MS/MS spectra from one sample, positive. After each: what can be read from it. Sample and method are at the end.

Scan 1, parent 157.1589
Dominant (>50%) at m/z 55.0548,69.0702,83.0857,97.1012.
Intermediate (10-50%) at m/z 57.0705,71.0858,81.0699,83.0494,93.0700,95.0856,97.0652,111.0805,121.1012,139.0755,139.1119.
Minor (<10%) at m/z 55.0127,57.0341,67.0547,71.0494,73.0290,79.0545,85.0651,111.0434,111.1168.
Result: Ion C10H21O+, likely [M+H]+ of C10H20O; structure open. RT = 29 s.
Fragment ions: 111.1168 = C8H15+ (C2H6O lost) | 97.1012 = C7H13+ (C3H8O lost) | 95.0856 = C7H11+ (C3H10O lost) | 85.0651 = C5H9O+ (C5H12 lost) | 83.0857 = C6H11+ (C4H10O lost) | 81.0699 = C6H9+ (C4H12O lost) | 71.0858 = C5H11+ (C5H10O lost) | 71.0494 = C4H7O+ (C6H14 lost) | 69.0702 = C5H9+ (C5H12O lost) | 67.0547 = C5H7+ (C5H14O lost) | 57.0705 = C4H9+ | 57.0341 = C3H5O+ | 55.0548 = C4H7+

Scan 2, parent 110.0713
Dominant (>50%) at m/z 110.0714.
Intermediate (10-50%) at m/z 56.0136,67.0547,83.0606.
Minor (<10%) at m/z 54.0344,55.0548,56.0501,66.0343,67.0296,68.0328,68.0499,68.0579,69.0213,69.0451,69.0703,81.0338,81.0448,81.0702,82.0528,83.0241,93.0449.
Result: Ion C5H8N3+, likely [M+H]+ of C5H7N3; structure open. RT = 30 s

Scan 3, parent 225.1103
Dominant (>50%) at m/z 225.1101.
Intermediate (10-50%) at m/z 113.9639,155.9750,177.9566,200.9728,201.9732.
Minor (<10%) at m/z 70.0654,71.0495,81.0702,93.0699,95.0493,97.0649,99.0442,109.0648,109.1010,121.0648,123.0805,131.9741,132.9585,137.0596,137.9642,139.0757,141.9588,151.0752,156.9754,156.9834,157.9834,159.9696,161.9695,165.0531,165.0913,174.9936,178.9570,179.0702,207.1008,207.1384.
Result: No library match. No formula scored well. Losses from the precursor: H2O to 207.1008. By mass alone: 109.1010 C8H13+, 99.0442 C5H7O2+, 93.0699 C7H9+, 81.0702 C6H9+, 71.0495 C4H7O+, 70.0654 C4H8N+. RT = 33 s

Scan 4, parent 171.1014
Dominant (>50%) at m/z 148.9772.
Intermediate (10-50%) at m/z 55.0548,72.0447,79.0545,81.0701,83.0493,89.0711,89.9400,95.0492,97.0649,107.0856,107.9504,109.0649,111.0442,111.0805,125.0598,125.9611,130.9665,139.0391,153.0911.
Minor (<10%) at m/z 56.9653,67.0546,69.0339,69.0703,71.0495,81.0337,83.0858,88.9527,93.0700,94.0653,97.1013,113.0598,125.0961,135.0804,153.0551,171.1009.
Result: Ion C9H15O3+, likely [M+H]+ of C9H14O3; structure open. RT = 33 s

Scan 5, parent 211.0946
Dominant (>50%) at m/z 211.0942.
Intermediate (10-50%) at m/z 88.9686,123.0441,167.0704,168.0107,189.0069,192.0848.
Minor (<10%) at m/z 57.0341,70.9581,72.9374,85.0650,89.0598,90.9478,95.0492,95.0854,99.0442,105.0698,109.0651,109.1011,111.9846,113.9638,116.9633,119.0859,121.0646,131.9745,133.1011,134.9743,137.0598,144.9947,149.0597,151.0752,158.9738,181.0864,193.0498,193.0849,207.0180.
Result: Best ion formula, uncertain: C9H16NaO4+. Another ion of the same compound would help confirm this. RT = 33 s

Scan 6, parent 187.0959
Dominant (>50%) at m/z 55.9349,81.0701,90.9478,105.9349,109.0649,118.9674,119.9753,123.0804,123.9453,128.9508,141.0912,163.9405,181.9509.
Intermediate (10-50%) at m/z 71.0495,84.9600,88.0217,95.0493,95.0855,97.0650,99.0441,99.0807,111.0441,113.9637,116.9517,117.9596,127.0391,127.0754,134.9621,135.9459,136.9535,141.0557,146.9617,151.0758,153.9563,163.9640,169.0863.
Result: Ion C9H15O4+, likely [M+H]+ of C9H14O4; structure open. Much of the strong signal is not assigned to this ion. RT = 34 s

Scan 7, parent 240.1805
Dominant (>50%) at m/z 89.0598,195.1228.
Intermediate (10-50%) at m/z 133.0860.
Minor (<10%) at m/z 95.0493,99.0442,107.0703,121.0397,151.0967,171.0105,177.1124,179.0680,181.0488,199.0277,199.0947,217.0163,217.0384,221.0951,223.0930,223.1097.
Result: Likely 3,6,9,12-Tetraoxatetradecan-1-ol, CCOCCOCCOCCOCCO (C10H22O5, [M+NH4]+). Likely class: Organooxygen compounds. RT = 34 s.
Fragment ions: 195.1228 = C8H19O5+ (C2H7N lost) | 177.1124 = C8H17O4+ (C2H9NO lost) | 151.0967 = C6H15O4+ (C4H11NO lost) | 107.0703 = C4H11O3+ | 89.0598 = C4H9O2+
Possible structures for C10H22O5 [M+NH4]+ (probability): 3,6,9,12-Tetraoxatetradecan-1-ol, CCOCCOCCOCCOCCO, p=72% | something else, p=28%

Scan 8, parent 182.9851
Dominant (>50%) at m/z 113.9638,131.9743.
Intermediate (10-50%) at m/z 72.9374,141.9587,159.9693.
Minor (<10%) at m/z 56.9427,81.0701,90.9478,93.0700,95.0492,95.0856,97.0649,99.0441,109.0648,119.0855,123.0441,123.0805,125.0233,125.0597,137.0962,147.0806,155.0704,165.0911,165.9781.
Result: Probably not a sample metabolite as such: iron adduct ion, FeC5H7N2O2+. This scan alone may not settle the call. RT = 35 s

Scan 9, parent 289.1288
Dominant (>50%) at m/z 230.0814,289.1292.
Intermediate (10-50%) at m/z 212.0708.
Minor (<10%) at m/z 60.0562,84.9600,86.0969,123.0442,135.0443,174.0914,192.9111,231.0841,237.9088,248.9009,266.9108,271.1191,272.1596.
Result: Best ion formula, uncertain: C14H17N4O3+. RT = 36 s.
Fragment ions: 289.1292 = precursor | 271.1191 = C14H15N4O2+ (H2O lost) | 230.0814 = C13H12NO3+ (CH5N3 lost) | 212.0708 = C13H10NO2+ (CH7N3O lost)

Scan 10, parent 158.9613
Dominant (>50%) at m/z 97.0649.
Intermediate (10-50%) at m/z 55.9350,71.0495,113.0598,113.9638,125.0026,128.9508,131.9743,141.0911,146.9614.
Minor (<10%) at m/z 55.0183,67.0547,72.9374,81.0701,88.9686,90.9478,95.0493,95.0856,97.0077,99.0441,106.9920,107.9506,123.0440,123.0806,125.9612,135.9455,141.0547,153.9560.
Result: Probably not a sample metabolite as such: iron adduct ion, FeC3H5NO3+. This scan alone may not settle the call. RT = 36 s

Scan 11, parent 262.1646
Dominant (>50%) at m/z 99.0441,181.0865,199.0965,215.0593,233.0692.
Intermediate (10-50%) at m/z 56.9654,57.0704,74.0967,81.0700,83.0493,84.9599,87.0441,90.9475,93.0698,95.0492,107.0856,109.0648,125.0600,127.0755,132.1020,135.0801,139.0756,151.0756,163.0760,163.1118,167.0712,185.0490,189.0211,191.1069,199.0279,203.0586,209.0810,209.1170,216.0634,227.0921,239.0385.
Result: Ion C12H24NO5+, likely [M+NH4]+ of C12H20O5; structure open. RT = 36 s.
Fragment ions: 209.1170 = C12H17O3+ (2 H2O + NH3 lost) | 199.0965 = C10H15O4+ (C2H9NO lost) | 191.1069 = C12H15O2+ (H9NO3 lost) | 181.0865 = C10H13O3+ (C2H11NO2 lost) | 167.0712 = C9H11O3+ (C3H13NO2 lost) | 163.1118 = C11H15O+ (CH9NO4 lost) | 163.0760 = C10H11O2+ (C2H13NO3 lost) | 151.0756 = C9H11O2+ | 139.0756 = C8H11O2+ | 127.0755 = C7H11O2+ | 125.0600 = C7H9O2+ | 109.0648 = C7H9O+ | 107.0856 = C8H11+ | 99.0441 = C5H7O2+ | 95.0492 = C6H7O+ | 93.0698 = C7H9+ | 87.0441 = C4H7O2+ | 83.0493 = C5H7O+ | 81.0700 = C6H9+ | 57.0704 = C4H9+

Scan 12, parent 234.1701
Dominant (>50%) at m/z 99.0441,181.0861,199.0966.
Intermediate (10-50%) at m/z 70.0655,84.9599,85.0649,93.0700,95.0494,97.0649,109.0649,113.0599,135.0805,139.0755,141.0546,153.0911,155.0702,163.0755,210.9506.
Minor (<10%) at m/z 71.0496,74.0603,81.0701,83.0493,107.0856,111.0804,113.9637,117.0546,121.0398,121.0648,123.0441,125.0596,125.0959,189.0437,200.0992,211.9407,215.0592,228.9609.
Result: Best ion formula, uncertain: C11H24NO4+. This scan alone may not settle the call. Much of the strong signal is not assigned to this ion. RT = 36 s

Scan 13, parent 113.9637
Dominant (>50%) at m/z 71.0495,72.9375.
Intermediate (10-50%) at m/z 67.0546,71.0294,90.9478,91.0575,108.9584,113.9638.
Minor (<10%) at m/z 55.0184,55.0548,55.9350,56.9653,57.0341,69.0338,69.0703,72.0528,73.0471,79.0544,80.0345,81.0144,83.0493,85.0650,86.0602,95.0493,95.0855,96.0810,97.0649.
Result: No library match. No formula scored well. RT = 37 s

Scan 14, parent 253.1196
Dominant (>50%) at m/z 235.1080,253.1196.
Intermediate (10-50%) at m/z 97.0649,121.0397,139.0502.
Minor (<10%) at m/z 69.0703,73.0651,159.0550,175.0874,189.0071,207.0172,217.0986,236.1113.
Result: Best ion formula, uncertain: C12H17N2O4+. This scan alone may not settle the call. RT = 37 s.
Fragment ions: 253.1196 = precursor | 235.1080 = C12H15N2O3+ (H2O lost) | 139.0502 = C6H7N2O2+ | 121.0397 = C6H5N2O+ | 97.0649 = C6H9O+ | 73.0651 = C4H9O+ | 69.0703 = C5H9+
Possible structures for C12H16N2O4 [M+H]+ (probability): Ser-phe, NC(CO)C(=O)NC(Cc1ccccc1)C(=O)O, p=26% | something else, p=74%

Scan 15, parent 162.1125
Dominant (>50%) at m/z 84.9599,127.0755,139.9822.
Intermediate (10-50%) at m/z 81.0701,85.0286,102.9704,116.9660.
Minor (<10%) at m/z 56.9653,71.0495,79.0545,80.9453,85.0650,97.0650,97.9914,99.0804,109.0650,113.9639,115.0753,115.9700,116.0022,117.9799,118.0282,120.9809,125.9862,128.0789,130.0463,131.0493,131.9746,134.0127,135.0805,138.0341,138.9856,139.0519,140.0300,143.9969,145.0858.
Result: Ion C7H16NO3+, likely [M+NH4]+ of C7H12O3; structure open. Much of the strong signal is not assigned to this ion. RT = 37 s

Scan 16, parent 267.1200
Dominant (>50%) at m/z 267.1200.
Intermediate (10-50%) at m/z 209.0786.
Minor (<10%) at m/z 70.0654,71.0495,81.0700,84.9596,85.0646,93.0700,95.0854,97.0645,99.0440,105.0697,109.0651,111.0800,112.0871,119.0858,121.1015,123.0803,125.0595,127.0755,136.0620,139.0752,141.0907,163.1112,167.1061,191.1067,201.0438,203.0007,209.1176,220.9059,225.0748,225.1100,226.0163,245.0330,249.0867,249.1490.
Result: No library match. No formula scored well. Losses from the precursor: C2H2O to 225.1100. By mass alone: 109.0651 C7H9O+, 105.0697 C8H9+, 95.0854 C7H11+, 93.0700 C7H9+, 81.0700 C6H9+, 71.0495 C4H7O+, 70.0654 C4H8N+. RT = 38 s

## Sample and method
Species: Homo sapiens
Instrument: Q Exactive
Material: arm skin
Extract: ethanol-water (9:1)
Clinical group: healthy
Method: C18 positive ESI, Q Exactive
Dataset: Amerindians UrbanizationGradient
MassIVE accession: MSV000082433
